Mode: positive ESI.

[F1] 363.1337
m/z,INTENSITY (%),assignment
238.1102,100,C15H14N2O+•
239.1165,38,
282.1013,24,C16H14N2O3+•
305.1259,21,
306.1008,23,C18H14N2O3+•
307.1442,28,C19H19N2O2+ (C2O2 lost)
335.1398,56,C20H19N2O3+ (CO lost)
337.1533,24,
351.1337,27,
363.1364,87,C21H19N2O4+ precursor
Tentative composition C21H19N2O4+. Estimated probability 0.56. Retention 26.1 min.

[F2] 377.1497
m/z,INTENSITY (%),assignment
57.0703,6,C4H9+
313.0983,11,C20H13N2O2+ (C2H8O2 lost)
334.1309,4,C20H18N2O3+•
345.1237,12,C21H17N2O3+ (CH4O lost)
347.1014,7,C20H15N2O4+ (C2H6 lost)
348.1066,4,
361.1187,7,C21H17N2O4+ (CH4 lost)
362.1253,17,C21H18N2O4+•
363.1313,8,
377.1495,100,C22H21N2O4+ precursor
Tentative composition C22H21N2O4+. Estimated probability 0.64. Retention 26.1 min.

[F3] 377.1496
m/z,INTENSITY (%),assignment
57.0704,5,C4H9+
313.0970,41,C20H13N2O2+ (C2H8O2 lost)
314.1008,12,
345.1226,44,C21H17N2O3+ (CH4O lost)
346.1245,11,
347.1025,7,C20H15N2O4+ (C2H6 lost)
361.1164,5,C21H17N2O4+ (CH4 lost)
362.1250,15,C21H18N2O4+•
363.1293,5,
377.1494,100,C22H21N2O4+ precursor
Tentative composition C22H21N2O4+. Estimated probability 0.64. Retention 26.0 min.

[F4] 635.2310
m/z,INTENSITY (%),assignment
155.0704,8,C8H11O3+
207.0643,2,C11H11O4+
213.0719,2,
217.1082,2,C10H17O5+
419.1309,22,C19H24NaO9+
420.1341,6,
445.1472,10,
446.1514,3,
499.2111,3,
635.2304,100,C29H40NaO14+ precursor
Ion C29H40NaO14+, likely [M+Na]+ of C29H40O14; structure open. Another ion of the same compound would help confirm this. Estimated probability 0.89. Retention 26.0 min.

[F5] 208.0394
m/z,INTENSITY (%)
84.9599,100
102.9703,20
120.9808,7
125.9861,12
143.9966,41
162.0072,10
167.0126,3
Reads as calcium adduct ion (CaC7H10N3O2+). Estimated probability 0.80. Retention 26.1 min.

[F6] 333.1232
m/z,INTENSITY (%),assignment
98.9846,15,
151.0210,9,
249.1012,50,C16H13N2O+ (C4H4O2 lost)
254.3170,9,
277.0981,39,C17H13N2O2+ (C3H4O lost)
277.1332,100,C18H17N2O+ (C2O2 lost)
278.1369,33,
305.1291,22,C19H17N2O2+ (CO lost)
321.0860,13,
333.1224,46,C20H17N2O3+ precursor
Ion C20H17N2O3+, likely [M+H]+ of C20H16N2O3; structure open. Estimated probability 0.78. Retention 25.9 min.

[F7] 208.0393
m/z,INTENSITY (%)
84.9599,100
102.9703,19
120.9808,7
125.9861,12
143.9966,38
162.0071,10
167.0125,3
Reads as calcium adduct ion (CaC7H10N3O2+). Estimated probability 0.80. Retention 26.0 min.

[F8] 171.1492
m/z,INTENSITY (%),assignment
55.0546,3,C4H7+ (C5H12N2O lost)
72.0447,48,C3H6NO+ (C6H13N lost)
83.0857,13,C6H11+ (C3H8N2O lost)
88.0759,2,
88.9527,2,
89.0711,68,C3H9N2O+ (C6H10 lost)
90.0744,3,
148.9766,2,
153.0656,2,
171.1490,100,C9H19N2O+ precursor
Ion C9H19N2O+, likely [M+H]+ of C9H18N2O; structure open. Estimated probability 0.89. Retention 25.9 min.
Structure candidates for C9H18N2O [M+H]+, most likely first: 3-Cyclohexyl-1,1-dimethylurea, CN(C)C(=O)NC1CCCCC1, p=0.14; none of these, p=0.86

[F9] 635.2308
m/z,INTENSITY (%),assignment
155.0704,6,C8H11O3+
180.0901,3,
187.0968,4,C9H15O4+
193.0496,10,C10H9O4+
215.0307,3,C10H8NaO4+
237.0742,3,C10H14NaO5+
283.1157,6,C12H20NaO6+
375.1056,5,
449.1431,16,
635.2296,100,C29H40NaO14+ precursor
Ion C29H40NaO14+, likely [M+Na]+ of C29H40O14; structure open. Another ion of the same compound would help confirm this. Estimated probability 0.89. Retention 25.9 min.

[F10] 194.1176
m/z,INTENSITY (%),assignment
58.0656,16,C3H8N+ (C8H8O2 lost)
71.9522,13,
89.0599,30,
107.0491,3,C7H7O+ (C4H9NO lost)
112.9783,3,
130.9889,7,
133.0859,7,
135.0439,54,C8H7O2+ (C3H9N lost)
136.0475,5,
194.1174,100,C11H16NO2+ precursor
Tentative composition C11H16NO2+. The call may need more than this one scan. Estimated probability 0.82. Retention 25.9 min.
Structure candidates, most likely first: (4-carboxyphenyl)methyl-trimethylazanium, C[N+](C)(C)Cc1ccc(C(=O)O)cc1 as [M]+, p=0.18; (3-carboxyphenyl)methyl-trimethylazanium, C[N+](C)(C)Cc1cccc(C(=O)O)c1 as [M]+, p=0.13; 1,3-Benzodioxolylbutanamine, CCC(N)Cc1ccc2c(c1)OCO2 as [M+H]+, p=0.04; none of these, p=0.65

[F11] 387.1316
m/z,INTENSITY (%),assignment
89.0599,24,
133.0855,10,
174.0916,6,C11H12NO+
200.0717,5,C12H10NO2+ (C9H10NNaO2 lost)
229.0965,7,C13H13N2O2+ (C8H7NaO2 lost)
355.1052,14,C20H16N2NaO3+ (CH4O lost)
355.1666,9,
356.1096,5,
371.2286,11,
387.1315,100,C21H20N2NaO4+ precursor
Ion C21H20N2NaO4+, likely [M+Na]+ of C21H20N2O4; structure open. Another ion of the same compound would help confirm this. Estimated probability 0.83. Retention 26.0 min.

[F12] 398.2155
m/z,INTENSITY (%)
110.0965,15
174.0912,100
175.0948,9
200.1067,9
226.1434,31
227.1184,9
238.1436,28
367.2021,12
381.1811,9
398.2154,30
Ion C23H29N2O4+, likely [M+H]+ of C23H28N2O4; structure open. The selected precursor is its M+1 isotope peak. Estimated probability 0.79. Retention 25.9 min.

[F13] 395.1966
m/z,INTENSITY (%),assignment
174.0912,13,C11H12NO+
227.1175,10,C14H15N2O+ (C9H12O3 lost)
279.1497,6,C18H19N2O+ (C5H8O3 lost)
281.1647,9,C18H21N2O+ (C5H6O3 lost)
363.1310,5,
376.2591,5,
380.1712,8,C22H24N2O4+•
381.1809,16,C22H25N2O4+ (CH2 lost)
393.1802,5,
395.1969,100,C23H27N2O4+ precursor
Ion C23H27N2O4+, likely [M+H]+ of C23H26N2O4; structure open. Estimated probability 0.86. Retention 25.9 min.

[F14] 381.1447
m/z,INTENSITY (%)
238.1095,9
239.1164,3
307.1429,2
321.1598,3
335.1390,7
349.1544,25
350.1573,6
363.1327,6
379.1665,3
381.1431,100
Tentative composition C21H21N2O5+. Retention 26.0 min.

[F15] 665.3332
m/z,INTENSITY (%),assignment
238.1439,28,C13H20NO3+
266.1054,7,C16H14N2O2+•
267.1123,11,C16H15N2O2+
281.1284,66,C17H17N2O2+
282.1326,15,
411.1571,19,
412.1605,5,
440.1984,19,C27H26N3O3+
441.1995,7,
665.3343,100,C39H45N4O6+ precursor
Ion C39H45N4O6+, likely [M+H]+ of C39H44N4O6; structure open. Estimated probability 0.85. Retention 26.0 min.

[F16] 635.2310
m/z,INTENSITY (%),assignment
155.0706,2,C8H11O3+
163.0389,6,C9H7O3+
207.0468,3,C5H12NaO7+
207.0648,25,C11H11O4+
208.0685,3,
234.1990,2,
455.1881,15,C20H32NaO10+ (C9H8O4 lost)
456.1929,4,
613.1719,2,
635.2300,100,C29H40NaO14+ precursor
Ion C29H40NaO14+, likely [M+Na]+ of C29H40O14; structure open. Another ion of the same compound would help confirm this. Estimated probability 0.89. Retention 26.1 min.

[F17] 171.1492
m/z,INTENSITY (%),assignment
55.0546,4,C4H7+ (C5H12N2O lost)
72.0447,47,C3H6NO+ (C6H13N lost)
73.0481,2,
83.0858,13,C6H11+ (C3H8N2O lost)
88.0760,2,
88.9529,3,
89.0711,73,C3H9N2O+ (C6H10 lost)
90.0745,2,
153.0652,2,
171.1490,100,C9H19N2O+ precursor
Ion C9H19N2O+, likely [M+H]+ of C9H18N2O; structure open. Estimated probability 0.89. Retention 26.1 min.
Structure candidates for C9H18N2O [M+H]+, most likely first: 3-Cyclohexyl-1,1-dimethylurea, CN(C)C(=O)NC1CCCCC1, p=0.14; none of these, p=0.86

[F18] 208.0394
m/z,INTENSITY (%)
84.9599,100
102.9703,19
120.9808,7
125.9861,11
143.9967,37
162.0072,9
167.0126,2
Reads as calcium adduct ion (CaC7H10N3O2+). Estimated probability 0.80. Retention 26.0 min.

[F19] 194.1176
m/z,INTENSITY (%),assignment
58.0656,15,C3H8N+ (C8H8O2 lost)
71.9522,12,
89.0599,31,
107.0490,3,C7H7O+ (C4H9NO lost)
112.9785,4,
130.9890,7,
133.0858,7,
135.0439,53,C8H7O2+ (C3H9N lost)
136.0474,5,
194.1174,100,C11H16NO2+ precursor
Tentative composition C11H16NO2+. The call may need more than this one scan. Estimated probability 0.76. Retention 26.1 min.

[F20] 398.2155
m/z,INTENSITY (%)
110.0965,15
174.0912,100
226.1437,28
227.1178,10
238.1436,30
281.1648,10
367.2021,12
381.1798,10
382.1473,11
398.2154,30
Ion C23H29N2O4+, likely [M+H]+ of C23H28N2O4; structure open. The selected precursor is its M+1 isotope peak. Estimated probability 0.85. Retention 26.0 min.

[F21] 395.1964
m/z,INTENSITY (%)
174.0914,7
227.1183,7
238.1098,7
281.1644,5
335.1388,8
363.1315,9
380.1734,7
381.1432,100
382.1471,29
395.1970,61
Tentative composition C23H27N2O4+. A better scan would help confirm this. Some main peaks are unassigned, so the spectrum may be mixed. Retention 26.1 min.

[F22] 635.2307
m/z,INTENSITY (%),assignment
66.0525,3,
73.0289,3,C3H5O2+
129.1359,4,
155.0704,9,C8H11O3+
419.1331,20,
420.1354,6,
445.1464,16,C21H26NaO9+ (C8H14O5 lost)
446.1518,5,
635.2293,100,C29H40NaO14+ precursor
Ion C29H40NaO14+, likely [M+Na]+ of C29H40O14; structure open. Another ion of the same compound would help confirm this. Estimated probability 0.89. Retention 26.0 min.

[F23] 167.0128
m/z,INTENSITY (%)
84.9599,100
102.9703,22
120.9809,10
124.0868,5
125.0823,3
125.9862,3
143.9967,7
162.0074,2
Likely inorganic or metal-containing ion. Estimated probability 0.80. Retention 25.9 min.

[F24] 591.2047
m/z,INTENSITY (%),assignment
150.0544,5,
155.0704,6,C8H11O3+
163.0385,8,C9H7O3+
207.0646,29,C11H11O4+
213.0729,7,C8H14NaO5+
310.1806,5,
375.1048,15,C17H20NaO8+
401.1211,10,
411.1635,10,
591.2028,100,C27H36NaO13+ precursor
Ion C27H36NaO13+, likely [M+Na]+ of C27H36O13; structure open. Estimated probability 0.85. Retention 26.0 min.

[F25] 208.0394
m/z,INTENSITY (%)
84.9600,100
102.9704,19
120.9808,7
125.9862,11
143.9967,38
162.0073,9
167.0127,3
Reads as calcium adduct ion (CaC7H10N3O2+). Estimated probability 0.80. Retention 25.9 min.

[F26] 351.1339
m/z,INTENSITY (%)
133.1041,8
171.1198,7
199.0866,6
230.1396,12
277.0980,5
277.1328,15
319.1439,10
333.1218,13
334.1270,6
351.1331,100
Ion C20H19N2O4+, likely [M+H]+ of C20H18N2O4; structure open. Retention 25.9 min.

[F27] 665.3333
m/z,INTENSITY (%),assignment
115.0391,7,C5H7O3+
238.1435,23,C13H20NO3+
267.1137,7,C16H15N2O2+
281.1281,65,C17H17N2O2+
282.1315,12,
293.1285,7,C18H17N2O2+
411.1581,19,C27H23O4+
440.1950,18,
441.2016,7,C24H29N2O6+
665.3333,100,C39H45N4O6+ precursor
Ion C39H45N4O6+, likely [M+H]+ of C39H44N4O6; structure open. Estimated probability 0.86. Retention 25.9 min.

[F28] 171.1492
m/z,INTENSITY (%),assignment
55.0546,4,C4H7+ (C5H12N2O lost)
72.0447,49,C3H6NO+ (C6H13N lost)
83.0857,13,C6H11+ (C3H8N2O lost)
88.0758,3,
88.9527,3,
89.0711,70,C3H9N2O+ (C6H10 lost)
90.0744,2,
111.0556,2,
153.0654,2,
171.1490,100,C9H19N2O+ precursor
Ion C9H19N2O+, likely [M+H]+ of C9H18N2O; structure open. Estimated probability 0.89. Retention 26.1 min.
Structure candidates for C9H18N2O [M+H]+, most likely first: 3-Cyclohexyl-1,1-dimethylurea, CN(C)C(=O)NC1CCCCC1, p=0.14; none of these, p=0.86

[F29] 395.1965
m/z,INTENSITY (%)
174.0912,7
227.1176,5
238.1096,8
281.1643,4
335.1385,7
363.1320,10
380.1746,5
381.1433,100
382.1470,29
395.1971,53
Tentative composition C23H27N2O4+. A better scan would help confirm this. Some main peaks are unassigned, so the spectrum may be mixed. Retention 26.0 min.

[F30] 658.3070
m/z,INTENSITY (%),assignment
111.0443,23,C6H7O2+
149.0231,25,C8H5O3+
155.0701,50,C8H11O3+
173.0809,36,C8H13O4+
193.0493,100,C10H9O4+
237.0758,25,C12H13O5+
281.1019,27,C14H17O6+
409.1487,81,C20H25O9+
623.2692,57,C31H43O13+ (H2O + NH3 lost)
624.2690,26,C30H42NO13+ (CH6O lost)
Tentative composition C31H48NO14+. Estimated probability 0.56. Retention 26.1 min.

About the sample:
Organism or sample type: Mitragyna speciosa
MS platform: Q Exactive Plus
Strain: red vein
Method: positive mode, Q Exactive Plus
Material: leaf
Dataset: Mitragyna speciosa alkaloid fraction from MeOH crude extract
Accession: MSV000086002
